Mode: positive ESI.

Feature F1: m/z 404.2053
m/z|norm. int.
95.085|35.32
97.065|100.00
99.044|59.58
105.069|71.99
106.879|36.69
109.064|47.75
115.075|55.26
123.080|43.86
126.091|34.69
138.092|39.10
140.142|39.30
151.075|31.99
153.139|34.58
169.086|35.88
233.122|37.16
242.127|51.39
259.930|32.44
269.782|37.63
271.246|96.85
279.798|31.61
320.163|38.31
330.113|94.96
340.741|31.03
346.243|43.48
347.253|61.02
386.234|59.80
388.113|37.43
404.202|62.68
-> Ion formula probably C22H30NO6+. Retention 384 s.

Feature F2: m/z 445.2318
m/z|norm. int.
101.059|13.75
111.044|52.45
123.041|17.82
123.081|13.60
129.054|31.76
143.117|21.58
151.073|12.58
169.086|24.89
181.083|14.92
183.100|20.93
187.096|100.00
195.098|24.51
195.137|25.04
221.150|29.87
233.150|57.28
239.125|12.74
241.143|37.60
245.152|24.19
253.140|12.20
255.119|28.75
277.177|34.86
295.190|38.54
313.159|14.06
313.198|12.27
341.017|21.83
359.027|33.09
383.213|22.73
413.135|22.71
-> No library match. No formula scored well. Low-mass fragments fit 143.117 C7H15N2O+, 129.054 C6H9O3+, 123.081 C8H11O+, 111.044 C6H7O2+, 101.059 C5H9O2+. Retention 377 s.

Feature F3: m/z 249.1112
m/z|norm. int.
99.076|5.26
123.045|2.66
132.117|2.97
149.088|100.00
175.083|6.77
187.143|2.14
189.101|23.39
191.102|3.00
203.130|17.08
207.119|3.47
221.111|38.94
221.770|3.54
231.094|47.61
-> Ion formula C14H17O4+; adduct and structure open. A better scan would help confirm this. Some main peaks are unassigned, so the spectrum may be mixed. Retention 341 s.

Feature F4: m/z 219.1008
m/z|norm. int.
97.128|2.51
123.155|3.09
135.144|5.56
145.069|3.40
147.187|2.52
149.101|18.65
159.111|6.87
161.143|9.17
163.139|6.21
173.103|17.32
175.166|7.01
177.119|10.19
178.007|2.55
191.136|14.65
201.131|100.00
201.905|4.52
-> Ion formula C13H15O3+; adduct and structure open. A better scan would help confirm this. Some main peaks are unassigned, so the spectrum may be mixed. Retention 379 s.

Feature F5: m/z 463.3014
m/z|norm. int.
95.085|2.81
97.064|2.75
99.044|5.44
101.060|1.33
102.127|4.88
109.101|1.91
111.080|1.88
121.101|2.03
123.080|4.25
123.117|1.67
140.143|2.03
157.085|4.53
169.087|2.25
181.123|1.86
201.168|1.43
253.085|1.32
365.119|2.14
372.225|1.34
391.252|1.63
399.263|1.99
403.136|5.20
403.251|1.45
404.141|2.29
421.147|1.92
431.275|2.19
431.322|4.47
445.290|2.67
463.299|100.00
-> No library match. No formula scored well. Losses from the precursor: H2O to 445.290, CH4O to 431.275. Low-mass fragments fit 157.085 C8H13O3+, 140.143 C9H18N+, 123.117 C9H15+, 123.080 C8H11O+, 121.101 C9H13+, 111.080 C7H11O+, 109.101 C8H13+, 102.127 C6H16N+, 101.060 C5H9O2+, 99.044 C5H7O2+, 97.064 C6H9O+, 95.085 C7H11+. Retention 373 s.

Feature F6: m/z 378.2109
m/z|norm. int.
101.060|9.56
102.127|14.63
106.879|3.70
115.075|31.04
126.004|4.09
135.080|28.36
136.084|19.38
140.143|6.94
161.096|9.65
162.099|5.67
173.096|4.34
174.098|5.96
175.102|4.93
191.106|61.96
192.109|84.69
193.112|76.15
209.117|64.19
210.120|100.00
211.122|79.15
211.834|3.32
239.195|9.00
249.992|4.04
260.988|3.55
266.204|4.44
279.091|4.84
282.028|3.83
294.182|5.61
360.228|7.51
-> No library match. No formula scored well. Low-mass fragments fit 140.143 C9H18N+, 135.080 C9H11O+, 115.075 C6H11O2+, 102.127 C6H16N+, 101.060 C5H9O2+. Retention 389 s.

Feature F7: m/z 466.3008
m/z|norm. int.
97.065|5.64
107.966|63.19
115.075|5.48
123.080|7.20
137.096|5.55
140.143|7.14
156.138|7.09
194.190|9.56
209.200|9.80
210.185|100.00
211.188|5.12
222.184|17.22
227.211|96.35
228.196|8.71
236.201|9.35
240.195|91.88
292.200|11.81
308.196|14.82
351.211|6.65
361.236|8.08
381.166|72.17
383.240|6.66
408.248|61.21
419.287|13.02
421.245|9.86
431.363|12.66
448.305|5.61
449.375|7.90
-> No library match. No formula scored well. Low-mass fragments fit 156.138 C9H18NO+, 140.143 C9H18N+, 137.096 C9H13O+, 123.080 C8H11O+, 115.075 C6H11O2+, 97.065 C6H9O+. Retention 394 s.

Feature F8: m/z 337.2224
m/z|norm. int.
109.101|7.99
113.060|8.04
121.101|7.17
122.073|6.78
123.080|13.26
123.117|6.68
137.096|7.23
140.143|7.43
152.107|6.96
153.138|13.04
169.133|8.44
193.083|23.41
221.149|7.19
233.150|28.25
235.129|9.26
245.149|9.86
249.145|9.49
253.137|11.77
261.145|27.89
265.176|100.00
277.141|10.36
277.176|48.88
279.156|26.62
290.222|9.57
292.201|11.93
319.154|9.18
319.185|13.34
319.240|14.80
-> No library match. No formula scored well. Losses from the precursor: CH3NO to 292.201. Low-mass fragments fit 153.138 C9H17N2+, 152.107 C9H14NO+, 140.143 C9H18N+, 137.096 C9H13O+, 123.117 C9H15+, 123.080 C8H11O+, 121.101 C9H13+, 113.060 C6H9O2+, 109.101 C8H13+. Retention 327 s.

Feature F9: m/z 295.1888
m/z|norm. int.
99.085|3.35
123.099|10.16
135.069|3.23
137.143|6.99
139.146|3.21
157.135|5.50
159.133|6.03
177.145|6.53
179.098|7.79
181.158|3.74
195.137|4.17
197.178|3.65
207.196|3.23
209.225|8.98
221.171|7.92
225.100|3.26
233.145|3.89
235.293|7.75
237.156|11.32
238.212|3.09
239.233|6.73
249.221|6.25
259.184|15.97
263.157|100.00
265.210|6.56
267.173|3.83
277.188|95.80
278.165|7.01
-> Ion formula C17H27O4+; adduct and structure open. A better scan would help confirm this. Some main peaks are unassigned, so the spectrum may be mixed. Retention 344 s.

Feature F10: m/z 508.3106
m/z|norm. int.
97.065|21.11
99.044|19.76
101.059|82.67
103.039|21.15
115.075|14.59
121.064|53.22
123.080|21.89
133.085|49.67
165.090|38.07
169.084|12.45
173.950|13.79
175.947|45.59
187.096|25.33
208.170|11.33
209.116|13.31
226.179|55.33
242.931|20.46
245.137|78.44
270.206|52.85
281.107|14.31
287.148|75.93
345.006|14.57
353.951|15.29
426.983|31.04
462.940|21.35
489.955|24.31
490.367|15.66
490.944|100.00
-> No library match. No formula scored well. Low-mass fragments fit 121.064 C8H9O+, 115.075 C6H11O2+, 103.039 C4H7O3+, 101.059 C5H9O2+, 99.044 C5H7O2+, 97.065 C6H9O+. Retention 330 s.

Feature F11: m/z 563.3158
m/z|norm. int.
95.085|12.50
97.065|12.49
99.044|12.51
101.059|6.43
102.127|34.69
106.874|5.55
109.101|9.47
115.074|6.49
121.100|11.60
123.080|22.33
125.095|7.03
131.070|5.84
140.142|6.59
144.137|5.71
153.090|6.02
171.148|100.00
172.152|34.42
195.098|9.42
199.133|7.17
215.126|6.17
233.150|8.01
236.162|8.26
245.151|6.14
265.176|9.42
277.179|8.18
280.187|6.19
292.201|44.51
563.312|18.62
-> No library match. No formula scored well. Low-mass fragments fit 140.142 C9H18N+, 109.101 C8H13+, 102.127 C6H16N+, 99.044 C5H7O2+, 97.065 C6H9O+, 95.085 C7H11+. Retention 379 s.

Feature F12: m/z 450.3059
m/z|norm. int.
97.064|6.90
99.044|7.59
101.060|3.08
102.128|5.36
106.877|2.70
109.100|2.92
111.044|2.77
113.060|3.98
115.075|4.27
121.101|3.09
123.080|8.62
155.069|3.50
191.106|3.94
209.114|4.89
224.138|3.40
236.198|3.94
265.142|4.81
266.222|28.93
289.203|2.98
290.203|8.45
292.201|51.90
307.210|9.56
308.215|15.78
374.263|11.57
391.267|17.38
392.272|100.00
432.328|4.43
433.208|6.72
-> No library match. No formula scored well. Low-mass fragments fit 123.080 C8H11O+, 102.128 C6H16N+, 99.044 C5H7O2+, 97.064 C6H9O+. Retention 348 s.

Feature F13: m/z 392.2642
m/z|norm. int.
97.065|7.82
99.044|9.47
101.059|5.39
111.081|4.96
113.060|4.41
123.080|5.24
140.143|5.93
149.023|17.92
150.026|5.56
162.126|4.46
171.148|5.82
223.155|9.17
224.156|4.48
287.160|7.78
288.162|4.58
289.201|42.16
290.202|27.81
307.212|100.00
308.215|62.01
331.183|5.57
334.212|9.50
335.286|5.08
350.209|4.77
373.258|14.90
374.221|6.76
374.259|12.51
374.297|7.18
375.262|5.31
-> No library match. No formula scored well. Low-mass fragments fit 140.143 C9H18N+, 123.080 C8H11O+, 99.044 C5H7O2+, 97.065 C6H9O+. Retention 329 s.

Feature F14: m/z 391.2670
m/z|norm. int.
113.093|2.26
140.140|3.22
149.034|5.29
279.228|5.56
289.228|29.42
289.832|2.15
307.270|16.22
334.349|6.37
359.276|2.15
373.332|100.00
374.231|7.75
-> Ion formula C21H35N4O3+; adduct and structure open. A better scan would help confirm this. Some main peaks are unassigned, so the spectrum may be mixed. Retention 357 s.

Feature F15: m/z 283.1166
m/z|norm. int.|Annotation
91.054|2.29|
102.091|4.48|
109.101|4.54|C8H13+ loss of C6H6O6
111.044|3.52|
119.049|100.00|C8H7O+ loss of C6H12O5
129.054|3.09|
137.059|5.28|C8H9O2+ loss of C6H10O4
137.096|2.61|
155.107|4.45|C9H15O2+ loss of C5H4O4
181.097|8.94|
182.081|2.41|
199.107|9.44|
219.174|6.51|
229.158|2.16|
237.184|6.08|
239.175|17.70|
247.169|13.59|
265.179|8.89|
-> Ion C14H19O6+, likely [M+H]+ of C14H18O6; structure open. Confidence 0.80. Retention 378 s.

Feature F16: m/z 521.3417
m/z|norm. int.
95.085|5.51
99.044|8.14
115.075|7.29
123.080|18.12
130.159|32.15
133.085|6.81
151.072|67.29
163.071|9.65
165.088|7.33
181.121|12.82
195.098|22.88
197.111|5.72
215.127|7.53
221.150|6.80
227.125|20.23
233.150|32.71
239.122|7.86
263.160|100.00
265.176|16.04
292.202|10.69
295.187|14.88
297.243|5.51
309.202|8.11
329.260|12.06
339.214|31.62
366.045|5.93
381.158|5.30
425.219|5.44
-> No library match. No formula scored well. Low-mass fragments fit 130.159 C8H20N+, 123.080 C8H11O+, 99.044 C5H7O2+, 95.085 C7H11+. Retention 385 s.

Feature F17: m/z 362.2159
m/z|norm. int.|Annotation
91.054|100.00|C7H7+
92.057|34.62|
97.064|54.27|C6H9O+
99.044|90.25|C5H7O2+
101.060|44.31|C5H9O2+
109.064|17.83|C7H9O+
111.080|20.58|C7H11O+
113.059|58.46|C6H9O2+
115.075|27.50|C6H11O2+
121.102|21.29|C9H13+
123.080|44.39|C8H11O+
127.075|18.74|C7H11O2+
131.070|14.74|C6H11O3+
132.138|34.97|
134.096|32.51|
141.091|25.63|C8H13O2+
149.058|17.25|C9H9O2+
227.200|16.71|C14H27O2+ loss of C3H5NO5
270.241|36.45|
304.189|19.26|
305.258|15.90|
327.233|17.44|
329.134|24.37|
343.234|14.39|
344.181|19.27|C17H28O7+•
344.226|35.16|
345.241|35.12|
345.290|19.84|
-> Ion formula probably C17H32NO7+. A better scan would help confirm this. Confidence 0.88. Retention 336 s.

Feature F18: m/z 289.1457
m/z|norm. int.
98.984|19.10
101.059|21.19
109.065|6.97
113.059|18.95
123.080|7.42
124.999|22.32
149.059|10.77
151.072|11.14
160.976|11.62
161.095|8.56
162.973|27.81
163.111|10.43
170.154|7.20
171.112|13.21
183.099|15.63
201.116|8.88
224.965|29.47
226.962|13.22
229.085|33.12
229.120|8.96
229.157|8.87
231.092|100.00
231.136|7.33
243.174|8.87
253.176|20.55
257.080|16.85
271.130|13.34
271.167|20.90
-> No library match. No formula scored well. Low-mass fragments fit 123.080 C8H11O+, 113.059 C6H9O2+, 109.065 C7H9O+, 101.059 C5H9O2+. Retention 313 s.

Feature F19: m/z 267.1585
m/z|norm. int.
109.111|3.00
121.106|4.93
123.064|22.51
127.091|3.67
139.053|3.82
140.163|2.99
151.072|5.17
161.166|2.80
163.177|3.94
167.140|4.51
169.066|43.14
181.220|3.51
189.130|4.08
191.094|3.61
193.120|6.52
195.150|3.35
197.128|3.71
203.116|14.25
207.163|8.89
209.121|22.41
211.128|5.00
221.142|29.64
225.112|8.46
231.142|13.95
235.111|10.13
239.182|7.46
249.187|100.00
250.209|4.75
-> Ion formula C15H23O4+; adduct and structure open. A better scan would help confirm this. Some main peaks are unassigned, so the spectrum may be mixed. Retention 317 s.

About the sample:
Organism or sample type: Homo sapiens
Instrument: LTQ Orbitrap Velos
Sample metadata: treatment: icMERS-CoV infection; method: lipidomics LC-MS/MS, HSST3 column, positive mode; time: 0 h; material: primary lung fibroblasts
Title: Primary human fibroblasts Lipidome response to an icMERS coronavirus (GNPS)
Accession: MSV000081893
